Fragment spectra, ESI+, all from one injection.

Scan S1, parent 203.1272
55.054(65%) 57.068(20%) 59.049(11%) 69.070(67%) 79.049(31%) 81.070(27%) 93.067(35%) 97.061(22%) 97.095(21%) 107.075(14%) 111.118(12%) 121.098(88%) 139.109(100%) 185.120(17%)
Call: Ion formula C10H19O4+; adduct and structure open. This scan alone may not settle the call. Some main peaks are unassigned, so the spectrum may be mixed. Retention time: 16.2 min.

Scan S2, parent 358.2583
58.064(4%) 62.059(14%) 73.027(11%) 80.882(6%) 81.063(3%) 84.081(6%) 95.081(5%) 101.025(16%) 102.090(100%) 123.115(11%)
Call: Best ion formula, uncertain: C19H36NO5+. Retention time: 16.2 min.
Peak formulas, by exact mass: 102.090 = C5H12NO+; 84.081 = C5H10N+; 62.059 = C2H8NO+
Possible structures for C19H35NO5 [M+H]+ (probability): CCCCOC(=O)CCC(=O)OC1CC(C)(C)N(CCO)C(C)(C)C1 (in silico) 0.12; none of these 0.88

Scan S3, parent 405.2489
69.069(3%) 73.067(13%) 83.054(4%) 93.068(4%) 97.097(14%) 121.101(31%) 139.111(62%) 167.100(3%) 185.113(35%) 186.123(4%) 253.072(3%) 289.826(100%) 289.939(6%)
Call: Best ion formula, uncertain: C20H37O8+. Another ion of the same compound would help confirm this. Some main peaks are unassigned, so the spectrum may be mixed. Retention time: 16.3 min.

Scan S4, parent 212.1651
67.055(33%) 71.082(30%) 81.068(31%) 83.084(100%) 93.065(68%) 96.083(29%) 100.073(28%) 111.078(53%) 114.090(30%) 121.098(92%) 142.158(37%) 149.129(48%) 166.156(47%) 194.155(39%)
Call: Ion formula C12H22NO2+; adduct and structure open. This scan alone may not settle the call. Some main peaks are unassigned, so the spectrum may be mixed. Retention time: 17.9 min.

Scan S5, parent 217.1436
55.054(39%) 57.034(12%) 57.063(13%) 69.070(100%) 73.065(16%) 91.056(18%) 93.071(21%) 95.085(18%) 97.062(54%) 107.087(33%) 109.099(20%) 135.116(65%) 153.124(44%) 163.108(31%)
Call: [M+H]+ of C11H20O4, probably Undecanedioic acid, O=C(O)CCCCCCCCCC(=O)O. Retention time: 18.8 min.
Peak formulas, by exact mass: 135.116 = C10H15+ (CH6O4 lost); 95.085 = C7H11+; 93.071 = C7H9+; 73.065 = C4H9O+; 69.070 = C5H9+; 57.034 = C3H5O+; 55.054 = C4H7+
Possible structures for C11H20O4 [M+H]+ (probability): Undecanedioic acid, O=C(O)CCCCCCCCCC(=O)O 0.83; none of these 0.17

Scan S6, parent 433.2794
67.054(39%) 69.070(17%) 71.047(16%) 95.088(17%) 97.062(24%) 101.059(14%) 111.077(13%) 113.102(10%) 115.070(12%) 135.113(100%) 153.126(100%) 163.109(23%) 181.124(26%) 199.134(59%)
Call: Ion formula C22H41O8+; adduct and structure open. Another ion of the same compound would help confirm this. Some main peaks are unassigned, so the spectrum may be mixed. Retention time: 18.9 min.

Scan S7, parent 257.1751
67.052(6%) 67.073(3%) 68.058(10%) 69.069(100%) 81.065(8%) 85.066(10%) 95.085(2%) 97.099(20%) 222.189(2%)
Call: Best ion formula, uncertain: C14H25O4+. Retention time: 19.1 min.
Peak formulas, by exact mass: 85.066 = C5H9O+; 69.069 = C5H9+

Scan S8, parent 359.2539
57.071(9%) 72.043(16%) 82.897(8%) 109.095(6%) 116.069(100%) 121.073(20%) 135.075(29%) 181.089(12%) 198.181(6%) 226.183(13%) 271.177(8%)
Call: Best ion formula, uncertain: C18H35N2O5+. This scan alone may not settle the call. Retention time: 19.6 min.

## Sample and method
Species: Vibrio cholerae
Mass spectrometer: 6530A Q-TOF LC/MS
Preparation in this study: Cells washed with PBS, extracted with methanol:acetonitrile:ethyl acetate (1:1:1) by sonication, resuspended in water:acetonitrile 80:20. Nano-LC C18 with Q-TOF 6530 in positive mode, data-dependent MS2.
Study design: Untargeted metabolomics of Vibrio cholerae grown as planktonic cells or biofilm and exposed to a sublethal dose of silver nanoparticles or left unexposed. The design has four groups (growth mode by AgNP exposure) to test whether the metabolic response depends on growth mode.
Strain: O1 El Tor A1552 smooth variant
Medium: Lysogeny Broth
Project: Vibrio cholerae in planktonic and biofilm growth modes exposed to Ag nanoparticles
